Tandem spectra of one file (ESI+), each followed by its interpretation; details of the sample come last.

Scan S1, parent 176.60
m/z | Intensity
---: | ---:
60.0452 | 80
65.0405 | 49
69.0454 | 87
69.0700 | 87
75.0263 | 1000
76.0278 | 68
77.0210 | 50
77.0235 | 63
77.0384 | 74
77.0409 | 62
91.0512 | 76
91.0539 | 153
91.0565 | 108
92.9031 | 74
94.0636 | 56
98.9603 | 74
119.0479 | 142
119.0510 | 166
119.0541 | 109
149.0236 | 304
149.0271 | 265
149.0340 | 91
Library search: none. No confident formula. tR 15.0 min.

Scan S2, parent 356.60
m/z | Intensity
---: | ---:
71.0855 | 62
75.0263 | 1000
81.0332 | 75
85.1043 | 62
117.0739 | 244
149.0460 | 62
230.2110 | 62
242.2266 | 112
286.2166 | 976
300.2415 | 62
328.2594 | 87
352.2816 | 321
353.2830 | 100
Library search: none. No confident formula. Small ions: 149.0460 C6H5N4O+, 81.0332 C5H5O+, 71.0855 C5H11+. tR 15.0 min.

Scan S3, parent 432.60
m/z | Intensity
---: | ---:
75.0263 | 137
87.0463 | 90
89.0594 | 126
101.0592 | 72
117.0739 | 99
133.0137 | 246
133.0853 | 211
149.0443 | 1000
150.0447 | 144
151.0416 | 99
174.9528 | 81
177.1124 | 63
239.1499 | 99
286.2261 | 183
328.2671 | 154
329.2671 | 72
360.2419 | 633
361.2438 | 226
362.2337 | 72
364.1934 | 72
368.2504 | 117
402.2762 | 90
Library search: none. No confident formula. Small ions: 149.0443 C5H9O5+, 89.0594 C4H9O2+. tR 15.0 min.

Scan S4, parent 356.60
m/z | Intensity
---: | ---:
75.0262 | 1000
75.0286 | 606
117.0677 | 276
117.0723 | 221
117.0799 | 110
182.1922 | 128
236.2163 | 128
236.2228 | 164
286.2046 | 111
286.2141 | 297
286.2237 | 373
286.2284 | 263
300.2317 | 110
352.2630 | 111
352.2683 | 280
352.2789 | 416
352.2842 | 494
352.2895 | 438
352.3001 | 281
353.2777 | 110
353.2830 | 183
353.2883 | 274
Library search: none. No confident formula. tR 15.0 min.

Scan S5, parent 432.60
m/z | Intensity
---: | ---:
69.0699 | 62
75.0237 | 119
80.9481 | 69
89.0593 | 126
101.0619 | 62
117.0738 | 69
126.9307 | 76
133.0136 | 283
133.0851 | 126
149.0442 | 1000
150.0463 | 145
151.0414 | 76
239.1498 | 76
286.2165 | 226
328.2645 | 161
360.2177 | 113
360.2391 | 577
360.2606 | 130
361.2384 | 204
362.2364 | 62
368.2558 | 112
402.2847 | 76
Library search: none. No confident formula. Small ions: 89.0593 C4H9O2+, 69.0699 C5H9+. tR 15.0 min.

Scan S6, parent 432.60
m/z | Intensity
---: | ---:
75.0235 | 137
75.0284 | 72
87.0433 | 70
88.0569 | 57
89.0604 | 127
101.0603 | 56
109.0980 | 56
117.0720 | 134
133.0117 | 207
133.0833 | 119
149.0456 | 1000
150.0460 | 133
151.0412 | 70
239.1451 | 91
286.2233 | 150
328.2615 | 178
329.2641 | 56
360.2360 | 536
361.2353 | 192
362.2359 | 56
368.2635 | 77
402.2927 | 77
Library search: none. No confident formula. Small ions: 149.0456 C6H5N4O+, 101.0603 C5H9O2+. tR 15.0 min.

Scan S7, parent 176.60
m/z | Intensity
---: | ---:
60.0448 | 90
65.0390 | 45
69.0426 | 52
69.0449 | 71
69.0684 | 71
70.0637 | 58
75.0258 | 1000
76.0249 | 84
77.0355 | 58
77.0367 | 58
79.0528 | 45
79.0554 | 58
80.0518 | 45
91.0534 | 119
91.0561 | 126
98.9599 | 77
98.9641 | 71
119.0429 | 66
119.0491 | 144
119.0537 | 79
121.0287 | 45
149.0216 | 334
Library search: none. No confident formula. tR 15.0 min.

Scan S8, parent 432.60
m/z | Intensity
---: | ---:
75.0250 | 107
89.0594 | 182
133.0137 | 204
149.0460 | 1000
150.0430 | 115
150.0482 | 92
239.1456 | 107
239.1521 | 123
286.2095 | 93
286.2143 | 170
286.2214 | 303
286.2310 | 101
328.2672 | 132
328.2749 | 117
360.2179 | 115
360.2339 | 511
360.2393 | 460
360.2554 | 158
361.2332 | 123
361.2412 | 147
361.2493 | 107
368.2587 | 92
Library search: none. No confident formula. Small ions: 149.0460 C6H5N4O+, 89.0594 C4H9O2+. Often a marker: 89.0594 (polyethylene glycol unit); isomers are possible. tR 15.0 min.

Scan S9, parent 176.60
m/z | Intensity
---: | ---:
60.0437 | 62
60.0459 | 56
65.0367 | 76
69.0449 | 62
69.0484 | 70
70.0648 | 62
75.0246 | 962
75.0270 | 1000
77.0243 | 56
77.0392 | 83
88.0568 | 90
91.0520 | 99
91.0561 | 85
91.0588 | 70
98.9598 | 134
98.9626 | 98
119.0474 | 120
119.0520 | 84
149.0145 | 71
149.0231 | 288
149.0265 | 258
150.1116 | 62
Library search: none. No confident formula. tR 15.0 min.

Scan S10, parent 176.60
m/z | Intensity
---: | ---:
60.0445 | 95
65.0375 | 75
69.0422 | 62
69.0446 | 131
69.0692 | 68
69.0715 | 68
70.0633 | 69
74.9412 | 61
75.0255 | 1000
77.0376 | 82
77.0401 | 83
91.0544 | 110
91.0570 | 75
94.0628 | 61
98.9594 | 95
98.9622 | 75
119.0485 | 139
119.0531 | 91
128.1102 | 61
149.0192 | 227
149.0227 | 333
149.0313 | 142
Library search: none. No confident formula. tR 15.1 min.

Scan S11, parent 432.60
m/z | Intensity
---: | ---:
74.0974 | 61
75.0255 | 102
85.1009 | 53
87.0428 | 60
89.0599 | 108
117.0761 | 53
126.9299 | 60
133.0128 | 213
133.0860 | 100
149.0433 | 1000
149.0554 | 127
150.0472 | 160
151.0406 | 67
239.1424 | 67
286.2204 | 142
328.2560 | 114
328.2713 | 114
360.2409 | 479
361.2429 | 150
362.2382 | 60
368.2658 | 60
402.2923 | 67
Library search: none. No confident formula. Small ions: 133.0860 C6H13O3+, 89.0599 C4H9O2+, 85.1009 C6H13+. tR 15.1 min.

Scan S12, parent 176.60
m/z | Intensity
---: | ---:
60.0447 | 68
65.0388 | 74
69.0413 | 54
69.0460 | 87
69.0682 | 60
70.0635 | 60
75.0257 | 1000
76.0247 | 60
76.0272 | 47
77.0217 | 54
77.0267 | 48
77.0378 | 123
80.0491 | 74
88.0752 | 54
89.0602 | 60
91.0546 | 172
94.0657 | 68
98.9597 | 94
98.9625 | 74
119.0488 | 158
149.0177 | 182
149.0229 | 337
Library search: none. No confident formula. tR 15.1 min.

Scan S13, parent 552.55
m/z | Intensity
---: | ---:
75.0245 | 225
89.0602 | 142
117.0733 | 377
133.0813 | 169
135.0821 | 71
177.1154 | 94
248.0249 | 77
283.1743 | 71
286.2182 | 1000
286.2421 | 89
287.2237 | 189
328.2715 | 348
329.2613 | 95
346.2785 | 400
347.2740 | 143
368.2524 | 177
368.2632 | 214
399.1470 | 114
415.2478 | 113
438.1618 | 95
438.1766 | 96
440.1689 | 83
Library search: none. No confident formula. Small ions: 89.0602 C4H9O2+. tR 15.1 min.

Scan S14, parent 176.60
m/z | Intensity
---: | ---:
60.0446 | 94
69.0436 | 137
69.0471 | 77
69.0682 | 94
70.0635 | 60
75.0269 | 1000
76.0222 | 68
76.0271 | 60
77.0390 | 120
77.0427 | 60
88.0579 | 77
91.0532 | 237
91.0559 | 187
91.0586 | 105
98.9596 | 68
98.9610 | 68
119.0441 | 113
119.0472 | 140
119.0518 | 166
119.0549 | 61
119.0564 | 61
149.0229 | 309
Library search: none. No confident formula. tR 15.1 min.

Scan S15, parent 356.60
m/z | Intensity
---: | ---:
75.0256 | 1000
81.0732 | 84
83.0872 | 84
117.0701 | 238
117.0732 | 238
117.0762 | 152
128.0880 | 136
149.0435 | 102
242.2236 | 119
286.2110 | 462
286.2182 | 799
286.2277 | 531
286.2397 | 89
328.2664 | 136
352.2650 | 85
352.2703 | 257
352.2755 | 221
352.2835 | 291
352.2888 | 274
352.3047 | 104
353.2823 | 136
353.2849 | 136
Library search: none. No confident formula. Small ions: 117.0701 C9H9+. tR 15.1 min.

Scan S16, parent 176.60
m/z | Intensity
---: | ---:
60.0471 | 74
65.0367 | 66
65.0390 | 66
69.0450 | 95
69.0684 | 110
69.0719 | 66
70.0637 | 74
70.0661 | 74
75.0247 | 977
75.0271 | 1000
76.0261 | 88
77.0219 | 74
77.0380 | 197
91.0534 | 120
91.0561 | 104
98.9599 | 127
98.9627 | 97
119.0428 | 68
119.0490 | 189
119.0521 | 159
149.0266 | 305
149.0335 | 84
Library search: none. No confident formula. tR 15.1 min.

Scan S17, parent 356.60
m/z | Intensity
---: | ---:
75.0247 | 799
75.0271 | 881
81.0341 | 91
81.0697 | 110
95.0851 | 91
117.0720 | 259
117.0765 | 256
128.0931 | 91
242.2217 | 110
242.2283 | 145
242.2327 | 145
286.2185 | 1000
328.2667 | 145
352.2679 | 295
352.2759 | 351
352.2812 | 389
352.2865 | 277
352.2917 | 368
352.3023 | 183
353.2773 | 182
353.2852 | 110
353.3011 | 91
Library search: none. No confident formula. Small ions: 95.0851 C7H11+, 81.0697 C6H9+. tR 15.1 min.

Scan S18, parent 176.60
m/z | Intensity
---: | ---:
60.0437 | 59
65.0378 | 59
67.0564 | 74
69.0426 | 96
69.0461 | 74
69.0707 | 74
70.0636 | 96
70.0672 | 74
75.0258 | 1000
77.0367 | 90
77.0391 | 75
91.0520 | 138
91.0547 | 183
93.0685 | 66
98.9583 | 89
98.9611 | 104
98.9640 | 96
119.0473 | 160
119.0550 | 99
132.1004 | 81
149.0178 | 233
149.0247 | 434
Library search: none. No confident formula. tR 15.1 min.

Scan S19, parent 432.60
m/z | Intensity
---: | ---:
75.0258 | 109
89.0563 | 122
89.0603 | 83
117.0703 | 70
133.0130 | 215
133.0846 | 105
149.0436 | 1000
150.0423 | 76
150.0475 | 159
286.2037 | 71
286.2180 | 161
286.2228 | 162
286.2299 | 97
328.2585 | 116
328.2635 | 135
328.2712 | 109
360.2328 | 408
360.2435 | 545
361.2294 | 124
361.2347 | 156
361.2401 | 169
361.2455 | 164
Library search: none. No confident formula. Small ions: 117.0703 C9H9+. tR 15.1 min.

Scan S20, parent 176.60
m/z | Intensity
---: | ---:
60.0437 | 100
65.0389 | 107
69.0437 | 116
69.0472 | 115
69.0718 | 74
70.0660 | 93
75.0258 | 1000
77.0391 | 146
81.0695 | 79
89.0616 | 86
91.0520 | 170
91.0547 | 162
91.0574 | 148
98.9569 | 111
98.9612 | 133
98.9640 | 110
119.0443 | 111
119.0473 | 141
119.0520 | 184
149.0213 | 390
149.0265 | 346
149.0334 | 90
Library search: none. No confident formula. tR 15.1 min.

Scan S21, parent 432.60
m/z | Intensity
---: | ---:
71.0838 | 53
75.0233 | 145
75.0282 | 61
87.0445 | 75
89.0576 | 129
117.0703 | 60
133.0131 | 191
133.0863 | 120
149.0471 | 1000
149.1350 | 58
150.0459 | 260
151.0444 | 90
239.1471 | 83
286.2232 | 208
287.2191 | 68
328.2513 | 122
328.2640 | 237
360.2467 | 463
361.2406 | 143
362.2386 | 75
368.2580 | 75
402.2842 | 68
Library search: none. No confident formula. Small ions: 133.0863 C6H13O3+, 117.0703 C9H9+, 87.0445 C4H7O2+. tR 15.2 min.

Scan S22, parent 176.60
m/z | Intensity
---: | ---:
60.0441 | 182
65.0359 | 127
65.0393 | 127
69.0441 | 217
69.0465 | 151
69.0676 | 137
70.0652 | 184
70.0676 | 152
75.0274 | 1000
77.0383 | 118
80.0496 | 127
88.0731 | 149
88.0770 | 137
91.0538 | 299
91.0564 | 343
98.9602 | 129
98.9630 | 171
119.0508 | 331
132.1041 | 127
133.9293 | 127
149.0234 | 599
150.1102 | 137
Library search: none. No confident formula. tR 15.2 min.

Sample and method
Source given for the study: Water
Study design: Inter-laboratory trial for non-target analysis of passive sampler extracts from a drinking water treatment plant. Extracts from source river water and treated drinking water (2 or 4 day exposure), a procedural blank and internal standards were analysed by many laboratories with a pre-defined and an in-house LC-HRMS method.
Material: drinking water passive sampler extract
Method: in-house method, reversed-phase LC-HRMS
MassIVE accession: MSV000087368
